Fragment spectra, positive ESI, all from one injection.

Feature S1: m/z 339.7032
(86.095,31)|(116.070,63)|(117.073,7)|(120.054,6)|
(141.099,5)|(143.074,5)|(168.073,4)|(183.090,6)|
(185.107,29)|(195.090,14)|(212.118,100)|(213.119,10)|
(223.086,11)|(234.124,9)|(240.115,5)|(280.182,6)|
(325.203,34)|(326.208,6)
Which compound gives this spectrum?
By mass alone: 116.070 C5H10NO2+, 86.095 C5H12N+. RT = 174 s

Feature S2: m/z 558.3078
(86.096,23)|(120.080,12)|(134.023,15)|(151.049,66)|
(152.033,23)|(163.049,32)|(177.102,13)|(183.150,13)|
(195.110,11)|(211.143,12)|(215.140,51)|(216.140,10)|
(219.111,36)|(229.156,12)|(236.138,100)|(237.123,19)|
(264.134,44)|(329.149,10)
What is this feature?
By mass alone: 86.096 C5H12N+. RT = 178 s

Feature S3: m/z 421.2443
(86.096,2)|(110.071,2)|(116.069,2)|(121.078,1)|
(125.071,2)|(134.071,2)|(151.050,1)|(151.122,79) C9H15N2+|
(152.126,4)|(169.125,2)|(179.117,14) C10H15N2O+|(180.115,2)|
(207.112,100) C11H15N2O2+|(208.114,8)|(209.122,3)|(215.139,60) C10H19N2O3+|
(216.141,4)|(217.154,1)
What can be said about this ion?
Ion C21H33N4O5+, likely [M+H]+ of C21H32N4O5; structure open. Class: Carboxylic acids and derivatives. RT = 176 s

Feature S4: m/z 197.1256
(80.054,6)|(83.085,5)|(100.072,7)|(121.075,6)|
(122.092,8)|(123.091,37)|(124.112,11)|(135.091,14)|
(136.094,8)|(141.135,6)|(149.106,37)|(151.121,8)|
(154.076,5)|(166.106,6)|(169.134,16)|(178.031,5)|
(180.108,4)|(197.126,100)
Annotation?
Mass differences fit C2H5NO2 to 122.092. By mass alone: 83.085 C6H11+. RT = 185 s

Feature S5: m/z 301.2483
(84.082,100) C5H10N+|(85.028,4)|(86.097,6) C5H12N+|(103.050,8) C3H7N2O2+|
(116.071,5) C5H10NO2+|(129.101,59) C6H13N2O+|(130.089,27)|(131.089,5)|
(147.111,33) C6H15N2O2+|(153.066,8)|(155.146,9)|(190.132,6)|
(238.216,18) C15H28NO+ (CH5NO2 lost)|(239.220,4)|(255.114,5)|(283.240,6) C16H31N2O2+ (H2O lost)|
(284.221,7) C16H30NO3+ (NH3 lost)|(301.246,82) precursor
Identity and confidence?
[M+H]+ of C16H32N2O3; best candidate, uncertain: Lys-C10:0, CCCCCCCCCC(=O)NC(CCCCN)C(=O)O. RT = 179 s.
Structure candidates for C16H32N2O3 [M+H]+, most likely first: Lys-C10:0, CCCCCCCCCC(=O)NC(CCCCN)C(=O)O: 63% | none of these: 37%

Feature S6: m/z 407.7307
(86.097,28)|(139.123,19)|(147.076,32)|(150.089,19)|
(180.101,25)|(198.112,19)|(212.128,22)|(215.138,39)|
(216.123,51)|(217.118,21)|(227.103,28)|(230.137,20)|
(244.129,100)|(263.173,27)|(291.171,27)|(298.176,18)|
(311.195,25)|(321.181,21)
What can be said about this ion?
By mass alone: 139.123 C8H15N2+, 86.097 C5H12N+. RT = 148 s

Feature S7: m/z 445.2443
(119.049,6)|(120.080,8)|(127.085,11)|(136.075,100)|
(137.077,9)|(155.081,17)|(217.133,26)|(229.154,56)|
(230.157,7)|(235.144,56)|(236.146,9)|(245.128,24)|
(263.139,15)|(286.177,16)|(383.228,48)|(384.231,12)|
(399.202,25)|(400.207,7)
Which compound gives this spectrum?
Ranked ion formulas (unconfirmed): C23H33N4O5+ (score 0.11, explains 97%). Mass differences fit C2H6O to 399.202. RT = 168 s

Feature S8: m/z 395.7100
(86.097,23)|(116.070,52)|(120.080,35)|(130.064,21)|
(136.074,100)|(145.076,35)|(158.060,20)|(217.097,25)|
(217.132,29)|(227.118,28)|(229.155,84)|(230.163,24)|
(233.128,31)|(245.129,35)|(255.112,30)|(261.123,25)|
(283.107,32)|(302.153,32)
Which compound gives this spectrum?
By mass alone: 116.070 C5H10NO2+, 86.097 C5H12N+. RT = 167 s

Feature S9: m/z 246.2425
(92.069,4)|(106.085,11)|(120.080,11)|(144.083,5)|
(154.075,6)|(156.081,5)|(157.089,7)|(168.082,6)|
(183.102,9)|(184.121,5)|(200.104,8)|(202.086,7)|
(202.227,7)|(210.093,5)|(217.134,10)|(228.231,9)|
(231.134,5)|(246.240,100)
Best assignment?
Tentative composition C14H32NO2+. RT = 184 s

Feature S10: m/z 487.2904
(105.069,14) C8H9+|(120.081,11) C8H10N+|(129.068,8) C10H9+|(130.068,6)|
(132.079,48) C9H10N+|(146.097,7) C10H12N+|(188.143,71) C13H18N+|(189.147,6)|
(215.139,100) C10H19N2O3+|(216.141,19)|(229.133,15) C14H17N2O+|(245.165,34) C15H21N2O+|
(246.160,6) C14H20N3O+|(273.159,41) C16H21N2O2+|(274.161,6)|(374.209,45)|
(375.210,12)|(487.292,54) precursor
What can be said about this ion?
Ion C26H39N4O5+, likely [M+H]+ of C26H38N4O5; structure open. RT = 177 s

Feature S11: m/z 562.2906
(86.097,4)|(104.053,12) C4H10NS+|(120.079,4) C8H10N+|(130.085,11) C6H12NO2+|
(141.066,4) C6H9N2O2+|(175.107,8) C7H15N2O3+|(183.147,4)|(185.092,11) C8H13N2O3+|
(203.102,8) C8H15N2O4+|(226.118,4)|(229.154,100) C11H21N2O3+|(230.157,12)|
(244.129,4)|(245.126,4)|(286.176,4)|(316.131,10) C13H22N3O4S+|
(360.197,14)|(562.291,4) precursor
What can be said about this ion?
Ion C24H44N5O8S+, likely [M+H]+ of C24H43N5O8S; structure open. RT = 153 s

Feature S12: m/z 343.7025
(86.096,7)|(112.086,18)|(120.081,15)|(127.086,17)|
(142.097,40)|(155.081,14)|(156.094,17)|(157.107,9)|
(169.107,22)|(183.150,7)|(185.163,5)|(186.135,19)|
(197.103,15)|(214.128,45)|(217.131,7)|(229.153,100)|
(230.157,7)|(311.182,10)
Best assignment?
By mass alone: 120.081 C8H10N+, 86.096 C5H12N+. RT = 156 s

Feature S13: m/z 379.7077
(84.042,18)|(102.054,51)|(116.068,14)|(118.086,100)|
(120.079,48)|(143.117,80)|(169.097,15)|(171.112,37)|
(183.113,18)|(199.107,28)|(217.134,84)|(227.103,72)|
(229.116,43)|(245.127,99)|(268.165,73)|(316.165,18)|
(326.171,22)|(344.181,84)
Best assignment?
By mass alone: 118.086 C5H12NO2+, 102.054 C4H8NO2+. RT = 161 s

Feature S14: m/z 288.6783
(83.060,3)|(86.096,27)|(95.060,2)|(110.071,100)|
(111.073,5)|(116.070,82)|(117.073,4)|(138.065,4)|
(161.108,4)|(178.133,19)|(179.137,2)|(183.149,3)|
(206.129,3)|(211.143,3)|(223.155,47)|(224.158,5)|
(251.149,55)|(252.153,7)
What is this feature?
By mass alone: 86.096 C5H12N+. RT = 150 s

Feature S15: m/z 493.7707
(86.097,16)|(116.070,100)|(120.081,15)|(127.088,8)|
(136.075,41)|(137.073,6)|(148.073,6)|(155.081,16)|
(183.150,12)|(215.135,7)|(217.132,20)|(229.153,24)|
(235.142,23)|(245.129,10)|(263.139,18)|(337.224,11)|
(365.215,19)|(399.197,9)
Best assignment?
By mass alone: 120.081 C8H10N+, 116.070 C5H10NO2+, 86.097 C5H12N+. RT = 171 s

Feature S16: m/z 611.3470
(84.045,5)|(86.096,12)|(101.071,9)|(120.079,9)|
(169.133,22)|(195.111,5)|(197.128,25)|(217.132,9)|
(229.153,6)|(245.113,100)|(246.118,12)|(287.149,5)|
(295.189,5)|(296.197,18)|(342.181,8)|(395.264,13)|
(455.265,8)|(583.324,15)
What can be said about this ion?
By mass alone: 101.071 C4H9N2O+, 86.096 C5H12N+, 84.045 C4H6NO+. RT = 171 s

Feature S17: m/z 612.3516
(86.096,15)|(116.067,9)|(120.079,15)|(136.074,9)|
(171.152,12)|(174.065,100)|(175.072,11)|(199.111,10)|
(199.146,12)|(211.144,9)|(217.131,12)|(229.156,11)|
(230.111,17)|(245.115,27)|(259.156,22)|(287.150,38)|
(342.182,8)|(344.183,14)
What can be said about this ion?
By mass alone: 86.096 C5H12N+. RT = 175 s

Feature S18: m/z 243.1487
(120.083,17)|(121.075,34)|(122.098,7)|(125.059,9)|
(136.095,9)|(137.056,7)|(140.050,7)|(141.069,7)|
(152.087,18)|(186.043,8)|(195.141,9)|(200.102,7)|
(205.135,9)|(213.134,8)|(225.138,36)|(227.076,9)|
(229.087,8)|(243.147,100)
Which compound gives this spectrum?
Tentative composition C15H19N2O+. RT = 185 s

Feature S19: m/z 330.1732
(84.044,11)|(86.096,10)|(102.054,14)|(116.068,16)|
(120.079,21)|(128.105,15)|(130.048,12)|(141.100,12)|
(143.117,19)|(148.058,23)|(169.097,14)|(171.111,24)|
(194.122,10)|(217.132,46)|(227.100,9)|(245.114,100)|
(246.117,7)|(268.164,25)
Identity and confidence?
By mass alone: 116.068 C5H10NO2+, 102.054 C4H8NO2+, 86.096 C5H12N+. RT = 153 s

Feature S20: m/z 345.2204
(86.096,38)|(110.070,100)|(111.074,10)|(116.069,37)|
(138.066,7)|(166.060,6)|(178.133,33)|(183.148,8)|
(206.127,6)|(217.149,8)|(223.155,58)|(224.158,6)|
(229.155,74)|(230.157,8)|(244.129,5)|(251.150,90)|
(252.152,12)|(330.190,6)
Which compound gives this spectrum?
Probably not a sample metabolite as such: magnesium adduct ion, MgC13H34N2O5Na+. RT = 161 s

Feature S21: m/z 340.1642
(107.049,17) C7H7O+|(116.067,7)|(137.070,5) C7H9N2O+|(147.079,4) C10H11O+|
(166.083,4)|(168.051,15)|(185.107,6) C12H13N2+|(190.094,7)|
(206.128,7) C11H16N3O+|(212.118,15) C13H14N3+|(213.124,5)|(218.091,5) C11H12N3O2+|
(219.101,10) C13H15O3+|(233.112,6)|(234.122,100) C12H16N3O2+|(235.124,15)|
(325.195,6)|(340.165,100) precursor
What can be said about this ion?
Tentative composition C19H22N3O3+. RT = 172 s

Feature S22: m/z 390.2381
(117.058,7)|(118.072,6)|(120.080,23) C8H10N+|(121.085,8)|
(128.064,6)|(130.068,9)|(132.080,38) C9H10N+|(143.085,6) C11H11+|
(188.144,94) C13H18N+|(189.146,13)|(245.165,28) C15H21N2O+|(273.160,26) C16H21N2O2+|
(277.119,7) C14H17N2O4+|(277.152,100) C15H21N2O3+|(278.164,11) C18H20N3+|(347.131,6)|
(374.189,6)|(390.240,61) precursor
What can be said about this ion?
Tentative composition C21H32N3O4+. RT = 181 s

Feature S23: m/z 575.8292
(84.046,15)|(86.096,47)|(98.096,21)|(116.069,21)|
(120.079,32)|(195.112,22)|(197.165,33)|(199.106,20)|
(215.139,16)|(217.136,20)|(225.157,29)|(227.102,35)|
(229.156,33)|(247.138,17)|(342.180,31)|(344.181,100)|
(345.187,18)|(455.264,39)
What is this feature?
By mass alone: 116.069 C5H10NO2+, 98.096 C6H12N+, 86.096 C5H12N+, 84.046 C4H6NO+. RT = 184 s

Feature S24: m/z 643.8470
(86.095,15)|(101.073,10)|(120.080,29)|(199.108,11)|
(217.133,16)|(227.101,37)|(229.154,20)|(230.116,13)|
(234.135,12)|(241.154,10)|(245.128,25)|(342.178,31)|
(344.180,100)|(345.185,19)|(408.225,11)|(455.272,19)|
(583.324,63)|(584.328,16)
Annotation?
By mass alone: 120.080 C8H10N+, 86.095 C5H12N+. RT = 179 s

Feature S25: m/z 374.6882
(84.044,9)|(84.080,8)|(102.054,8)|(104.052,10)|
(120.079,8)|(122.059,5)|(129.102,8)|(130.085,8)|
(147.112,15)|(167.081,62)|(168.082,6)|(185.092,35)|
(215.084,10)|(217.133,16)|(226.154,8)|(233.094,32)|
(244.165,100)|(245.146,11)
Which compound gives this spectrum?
By mass alone: 102.054 C4H8NO2+, 84.080 C5H10N+. RT = 147 s

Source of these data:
Species named by the depositors: Escherichia coli
MS platform: maXis 4G
Preparation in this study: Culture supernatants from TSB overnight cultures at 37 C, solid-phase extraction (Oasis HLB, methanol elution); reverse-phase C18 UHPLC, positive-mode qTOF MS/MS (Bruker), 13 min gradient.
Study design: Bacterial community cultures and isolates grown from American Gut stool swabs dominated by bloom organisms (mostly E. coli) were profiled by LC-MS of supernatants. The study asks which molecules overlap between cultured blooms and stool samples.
Medium: tryptic soy broth
Extract: solid-phase extraction, methanol eluate
Material: culture supernatant
Dataset: AMG Bloom Attack
Keywords: bacteria, cultures, bloom
